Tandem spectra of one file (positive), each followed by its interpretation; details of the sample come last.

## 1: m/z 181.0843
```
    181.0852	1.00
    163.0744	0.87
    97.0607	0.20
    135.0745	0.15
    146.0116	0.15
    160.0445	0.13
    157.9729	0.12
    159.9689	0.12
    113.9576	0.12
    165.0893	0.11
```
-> Tentative composition C10H13O3+. This scan alone may not settle the call. RT 140 s.

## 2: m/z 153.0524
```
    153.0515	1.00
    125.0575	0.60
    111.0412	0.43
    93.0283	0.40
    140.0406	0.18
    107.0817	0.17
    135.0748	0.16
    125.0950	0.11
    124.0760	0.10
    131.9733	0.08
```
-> Tentative composition C6H10NaO3+. RT 147 s.

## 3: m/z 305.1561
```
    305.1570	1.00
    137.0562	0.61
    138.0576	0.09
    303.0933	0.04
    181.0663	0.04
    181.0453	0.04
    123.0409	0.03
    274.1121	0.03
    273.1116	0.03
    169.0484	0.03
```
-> [M+Na]+ of C12H26O7; best candidate, uncertain: Hexaethylene glycol, OCCOCCOCCOCCOCCOCCO. Another ion of the same compound would help confirm this. Confidence 0.53. RT 133 s.

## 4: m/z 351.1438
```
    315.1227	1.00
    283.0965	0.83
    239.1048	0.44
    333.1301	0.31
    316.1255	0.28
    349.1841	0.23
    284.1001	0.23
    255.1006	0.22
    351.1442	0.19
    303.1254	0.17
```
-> Likely formula C18H22O7 ([M+H]+, ion C18H23O7+). This scan alone may not settle the call. Confidence 0.71. RT 141 s.
Peak formulas, by exact mass: 239.1048 C16H15O2+ | 255.1006 C16H15O3+ loss of C2H8O4 | 283.0965 C17H15O4+ loss of CH8O3 | 315.1227 C18H19O5+ loss of 2 H2O | 333.1301 C18H21O6+ loss of H2O | 351.1442 C18H23O7+ (precursor)

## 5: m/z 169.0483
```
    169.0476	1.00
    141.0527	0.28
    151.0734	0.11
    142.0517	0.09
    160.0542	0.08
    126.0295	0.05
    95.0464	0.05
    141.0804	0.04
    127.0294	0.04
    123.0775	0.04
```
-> Tentative composition C8H9O4+. This scan alone may not settle the call. RT 127 s.

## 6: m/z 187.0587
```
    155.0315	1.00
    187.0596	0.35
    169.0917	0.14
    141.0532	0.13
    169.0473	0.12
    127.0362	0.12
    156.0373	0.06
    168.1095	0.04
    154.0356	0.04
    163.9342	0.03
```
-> Likely formula C8H10O5 ([M+H]+, ion C8H11O5+). This scan alone may not settle the call. Confidence 0.90. RT 130 s.
Chance of each structure for C8H10O5 [M+H]+: 5,6-dimethoxybenzene-1,2,4-triol, COc1c(O)cc(O)c(O)c1OC: 0.07 | 3,6-dimethoxybenzene-1,2,4-triol, COc1cc(O)c(OC)c(O)c1O (in silico): 0.07 | 2,4-dimethoxybenzene-1,3,5-triol, COc1c(O)cc(O)c(OC)c1O: 0.04 | 4R-Talactone B, COC(=O)CC1=C(O)C(=O)OC1C: 0.04 | other: 0.78
Peak formulas, by exact mass: 141.0532 C7H9O3+ loss of CH2O2 | 155.0315 C7H7O4+ loss of CH4O | 169.0473 C8H9O4+ loss of H2O | 187.0596 C8H11O5+ (precursor)

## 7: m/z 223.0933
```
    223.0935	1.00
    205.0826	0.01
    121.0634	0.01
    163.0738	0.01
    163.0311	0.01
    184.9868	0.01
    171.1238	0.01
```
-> Tentative composition C10H16NaO4+. Confidence 0.53. RT 126 s.
Peak formulas, by exact mass: 205.0826 C10H14NaO3+ loss of H2O | 223.0935 C10H16NaO4+ (precursor)

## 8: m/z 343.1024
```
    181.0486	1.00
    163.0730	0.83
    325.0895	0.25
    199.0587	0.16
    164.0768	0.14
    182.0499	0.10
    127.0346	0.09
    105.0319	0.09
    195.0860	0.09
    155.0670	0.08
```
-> Tentative composition C15H19O9+. The call may need more than this one scan. Confidence 0.60. RT 129 s.
Chance of each structure for C15H20O10 [M+H-H2O]+: COc1cc(C(=O)OCC2OC(O)C(O)C(O)C2O)cc(OC)c1O: 0.25 | Benzoic acid + 1O, 2MeO, O-Hex, COc1cc(C(=O)OC2OC(CO)C(O)C(O)C2O)cc(OC)c1O: 0.04 | other: 0.71
Peak formulas, by exact mass: 105.0319 C7H5O+ | 163.0730 C10H11O2+ | 181.0486 C9H9O4+ | 195.0860 C7H15O6+ | 199.0587 C9H11O5+ | 325.0895 C15H17O8+ loss of H2O

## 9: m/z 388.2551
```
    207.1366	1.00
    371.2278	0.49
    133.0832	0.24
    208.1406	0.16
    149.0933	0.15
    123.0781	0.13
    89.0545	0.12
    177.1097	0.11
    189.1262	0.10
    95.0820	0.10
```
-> Tentative composition C16H38NO9+. Another ion of the same compound would help confirm this. Confidence 0.76. RT 143 s.
Peak formulas, by exact mass: 177.1097 C8H17O4+ | 189.1262 C13H17O+ | 207.1366 C13H19O2+ | 371.2278 C16H35O9+ loss of NH3

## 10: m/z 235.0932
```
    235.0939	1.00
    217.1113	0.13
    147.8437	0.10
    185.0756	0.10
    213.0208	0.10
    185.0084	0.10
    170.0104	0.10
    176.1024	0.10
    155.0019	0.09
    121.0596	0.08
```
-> Tentative composition C11H16NaO4+. Another ion of the same compound would help confirm this. RT 133 s.

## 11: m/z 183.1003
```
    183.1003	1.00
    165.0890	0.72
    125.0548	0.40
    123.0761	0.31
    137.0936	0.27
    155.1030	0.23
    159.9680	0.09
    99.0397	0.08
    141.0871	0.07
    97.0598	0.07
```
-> Tentative composition C10H15O3+. RT 126 s.

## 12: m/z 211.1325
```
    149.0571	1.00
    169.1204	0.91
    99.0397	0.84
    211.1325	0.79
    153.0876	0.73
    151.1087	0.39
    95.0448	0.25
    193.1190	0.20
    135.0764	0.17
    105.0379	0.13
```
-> Ion formula C12H19O3+; adduct and structure open. This scan alone may not settle the call. Some main peaks are unassigned, so the spectrum may be mixed. RT 142 s.

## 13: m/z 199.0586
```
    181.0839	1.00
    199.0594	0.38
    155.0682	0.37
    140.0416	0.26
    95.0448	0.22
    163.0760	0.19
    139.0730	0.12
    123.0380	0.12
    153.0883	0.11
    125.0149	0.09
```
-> Likely formula C9H10O5 ([M+H]+, ion C9H11O5+). Some main peaks are unassigned, so the spectrum may be mixed. RT 140 s.

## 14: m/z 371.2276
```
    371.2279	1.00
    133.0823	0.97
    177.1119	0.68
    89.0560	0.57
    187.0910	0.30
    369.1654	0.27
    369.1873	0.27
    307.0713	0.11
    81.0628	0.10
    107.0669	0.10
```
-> Ion formula C16H35O9+; adduct and structure open. This scan alone may not settle the call. Some main peaks are unassigned, so the spectrum may be mixed. RT 144 s.

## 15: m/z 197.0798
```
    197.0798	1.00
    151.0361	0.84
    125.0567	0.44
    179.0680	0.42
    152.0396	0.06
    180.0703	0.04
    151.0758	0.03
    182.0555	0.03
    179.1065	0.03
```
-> Ion formula C10H13O4+; adduct and structure open. This scan alone may not settle the call. RT 136 s.

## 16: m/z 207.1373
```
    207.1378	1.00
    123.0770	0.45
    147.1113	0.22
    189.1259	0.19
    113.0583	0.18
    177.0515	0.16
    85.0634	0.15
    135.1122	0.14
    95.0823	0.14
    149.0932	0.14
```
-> Ion formula C13H19O2+; adduct and structure open. RT 144 s.

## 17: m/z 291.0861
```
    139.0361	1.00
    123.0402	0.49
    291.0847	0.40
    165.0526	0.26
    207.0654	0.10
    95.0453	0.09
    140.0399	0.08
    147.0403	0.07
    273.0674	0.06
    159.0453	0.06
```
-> Ion formula C15H15O6+; adduct and structure open. This scan alone may not settle the call. Some main peaks are unassigned, so the spectrum may be mixed. RT 123 s.

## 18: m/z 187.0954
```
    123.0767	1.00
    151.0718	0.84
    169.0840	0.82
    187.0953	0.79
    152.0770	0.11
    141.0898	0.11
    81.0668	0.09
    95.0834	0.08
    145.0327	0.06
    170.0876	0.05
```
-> Likely formula C9H14O4 ([M+H]+, ion C9H15O4+). RT 138 s.

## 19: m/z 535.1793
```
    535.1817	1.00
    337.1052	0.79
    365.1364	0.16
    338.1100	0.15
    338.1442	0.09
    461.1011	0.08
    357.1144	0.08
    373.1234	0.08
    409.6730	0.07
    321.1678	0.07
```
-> Tentative composition C25H26F3N4O6+. This scan alone may not settle the call. Confidence 0.74. RT 117 s.
Peak formulas, by exact mass: 461.1011 C21H16F3N4O5+ loss of C4H10O | 535.1817 C25H26F3N4O6+ (precursor)

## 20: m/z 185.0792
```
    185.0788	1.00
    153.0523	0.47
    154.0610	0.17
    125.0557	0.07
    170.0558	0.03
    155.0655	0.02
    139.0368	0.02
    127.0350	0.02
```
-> Likely 3,4,5-Trimethoxyphenol, COc1cc(O)cc(OC)c1OC or a close isomer (C9H12O4, [M+H]+). Likely class: Phenols. This scan alone may not settle the call. Confidence 0.74. RT 133 s.
Chance of each structure for C9H12O4 [M+H]+: 3,4,5-Trimethoxyphenol, COc1cc(O)cc(OC)c1OC: 0.31 | 2,4,5-trimethoxyphenol, COc1cc(OC)c(OC)cc1O: 0.14 | 2,3,5-trimethoxyphenol, COc1cc(O)c(OC)c(OC)c1: 0.04 | 2,4,6-Trimethoxyphenol, COc1cc(OC)c(O)c(OC)c1: 0.04 | other: 0.47
Peak formulas, by exact mass: 139.0368 C7H7O3+ loss of C2H6O | 153.0523 C8H9O3+ loss of CH4O | 185.0788 C9H13O4+ (precursor)

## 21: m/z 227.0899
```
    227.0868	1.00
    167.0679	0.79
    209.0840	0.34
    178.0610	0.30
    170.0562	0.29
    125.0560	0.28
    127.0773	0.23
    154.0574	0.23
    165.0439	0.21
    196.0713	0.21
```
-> Ion formula C11H15O5+; adduct and structure open. This scan alone may not settle the call. RT 137 s.

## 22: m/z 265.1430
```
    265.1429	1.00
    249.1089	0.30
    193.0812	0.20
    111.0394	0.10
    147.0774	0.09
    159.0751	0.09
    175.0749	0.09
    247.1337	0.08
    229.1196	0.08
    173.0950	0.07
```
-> Ion formula C15H21O4+; adduct and structure open. RT 145 s.

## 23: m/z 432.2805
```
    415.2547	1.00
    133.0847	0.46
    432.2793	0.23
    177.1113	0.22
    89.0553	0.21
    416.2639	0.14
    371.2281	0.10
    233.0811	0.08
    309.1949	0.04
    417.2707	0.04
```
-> Likely Nonaethylene glycol, OCCOCCOCCOCCOCCOCCOCCOCCOCCO (C18H38O10, [M+NH4]+). Likely class: Organooxygen compounds. Confidence 0.84. RT 148 s.
Chance of each structure for C18H38O10 [M+NH4]+: Nonaethylene glycol, OCCOCCOCCOCCOCCOCCOCCOCCOCCO: 0.84 | other: 0.16
Peak formulas, by exact mass: 133.0847 C6H13O3+ (piece *CCOCCOCCO) | 177.1113 C8H17O4+ (piece *CCOCCOCCOCCO) | 371.2281 C16H35O9+ (piece *OCCOCCOCCOCCOCCOCCOCCOCCO) | 415.2547 C18H39O10+ loss of NH3 | 432.2793 C18H42NO10+ (precursor)

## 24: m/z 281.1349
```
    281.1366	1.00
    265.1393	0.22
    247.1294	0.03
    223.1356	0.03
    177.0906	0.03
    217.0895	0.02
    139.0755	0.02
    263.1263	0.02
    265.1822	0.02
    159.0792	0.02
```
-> Tentative composition C15H21O5+. This scan alone may not settle the call. RT 148 s.

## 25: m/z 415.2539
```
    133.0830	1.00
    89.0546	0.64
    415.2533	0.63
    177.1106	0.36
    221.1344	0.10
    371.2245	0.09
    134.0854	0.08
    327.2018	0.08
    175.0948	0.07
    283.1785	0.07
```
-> Ion formula C18H39O10+; adduct and structure open. This scan alone may not settle the call. Some main peaks are unassigned, so the spectrum may be mixed. RT 148 s.

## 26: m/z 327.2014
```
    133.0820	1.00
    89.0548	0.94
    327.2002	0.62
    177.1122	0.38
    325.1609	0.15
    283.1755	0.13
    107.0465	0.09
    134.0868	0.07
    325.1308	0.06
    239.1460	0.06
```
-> Ion formula C14H31O8+; adduct and structure open. This scan alone may not settle the call. Some main peaks are unassigned, so the spectrum may be mixed. RT 138 s.

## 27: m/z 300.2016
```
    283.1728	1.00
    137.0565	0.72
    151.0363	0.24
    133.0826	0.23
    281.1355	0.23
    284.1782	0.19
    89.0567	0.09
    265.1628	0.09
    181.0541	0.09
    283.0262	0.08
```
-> Tentative composition C12H30NO7+. Another ion of the same compound would help confirm this. RT 132 s.

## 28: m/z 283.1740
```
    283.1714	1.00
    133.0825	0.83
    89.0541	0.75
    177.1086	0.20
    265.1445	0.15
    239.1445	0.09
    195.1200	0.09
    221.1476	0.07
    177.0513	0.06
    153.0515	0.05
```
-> Ion formula C12H27O7+; adduct and structure open. This scan alone may not settle the call. RT 131 s.

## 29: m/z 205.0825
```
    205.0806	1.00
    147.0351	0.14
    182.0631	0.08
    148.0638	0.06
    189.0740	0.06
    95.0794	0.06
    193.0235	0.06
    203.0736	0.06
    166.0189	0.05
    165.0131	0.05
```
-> Tentative composition C10H14NaO3+. This scan alone may not settle the call. RT 120 s.

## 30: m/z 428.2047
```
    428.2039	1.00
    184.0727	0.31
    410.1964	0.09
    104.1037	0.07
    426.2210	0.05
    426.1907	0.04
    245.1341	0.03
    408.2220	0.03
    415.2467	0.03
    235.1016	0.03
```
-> Tentatively the lipid LPC 9:1;O2 (C17H34NO9P, [M+H]+). This scan alone may not settle the call. Confidence 0.69. RT 149 s.
Peak formulas, by exact mass: 184.0727 C5H15NO4P+ | 410.1964 C17H33NO8P+ loss of H2O | 428.2039 C17H35NO9P+ (precursor)

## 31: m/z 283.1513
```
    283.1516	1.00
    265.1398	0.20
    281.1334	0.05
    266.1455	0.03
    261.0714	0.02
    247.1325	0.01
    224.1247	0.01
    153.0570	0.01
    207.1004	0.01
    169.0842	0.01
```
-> Tentative composition C15H23O5+. This scan alone may not settle the call. Confidence 0.80. RT 147 s.
Chance of each structure for C15H22O5 [M+H]+: artemisinin, CC1CCC2C(C)C(=O)OC3OC4(C)CCC1C32OO4: 0.11 | 11-O-debenzoyltashironin, CC1CCC2(O)C13CC(=O)C1(C)C(O)(OCC21C)C3O: 0.05 | C=C1C(O)OC2OC3(C)CCC4C(C)CCC1C24OO3: 0.04 | other: 0.80
Peak formulas, by exact mass: 169.0842 C9H13O3+ | 207.1004 C12H15O3+ loss of C3H8O2 | 247.1325 C15H19O3+ loss of 2 H2O | 265.1398 C15H21O4+ loss of H2O | 283.1516 C15H23O5+ (precursor)

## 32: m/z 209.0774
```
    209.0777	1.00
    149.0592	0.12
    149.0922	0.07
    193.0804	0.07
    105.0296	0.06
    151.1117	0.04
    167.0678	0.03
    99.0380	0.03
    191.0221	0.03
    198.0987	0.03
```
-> Tentative composition C9H14NaO4+. This scan alone may not settle the call. RT 146 s.

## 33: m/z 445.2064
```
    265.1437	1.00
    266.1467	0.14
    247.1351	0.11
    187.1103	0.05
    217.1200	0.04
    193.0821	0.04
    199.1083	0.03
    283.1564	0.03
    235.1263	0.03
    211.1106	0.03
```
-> Likely formula C21H32O10 ([M+H]+, ion C21H33O10+). This scan alone may not settle the call. Confidence 0.77. RT 146 s.
Chance of each structure for C21H32O10 [M+H]+: dihydrophaseic acid 4-O-glucoside, CC(C=CC1(O)C2(C)COC1(C)CC(OC1OC(CO)C(O)C(O)C1O)C2)=CC(=O)O: 0.11 | other: 0.89
Peak formulas, by exact mass: 187.1103 C13H15O+ | 265.1437 C15H21O4+

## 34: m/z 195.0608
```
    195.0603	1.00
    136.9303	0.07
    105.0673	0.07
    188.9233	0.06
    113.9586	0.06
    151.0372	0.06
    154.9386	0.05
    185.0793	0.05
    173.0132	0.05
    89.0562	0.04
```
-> Tentative composition C8H12NaO4+. This scan alone may not settle the call. RT 110 s.

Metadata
Organism or sample type: Homo sapiens
Instrument: maXis
This injection: material: skin; clinical group: healthy
Title: DrugMetabolism
MassIVE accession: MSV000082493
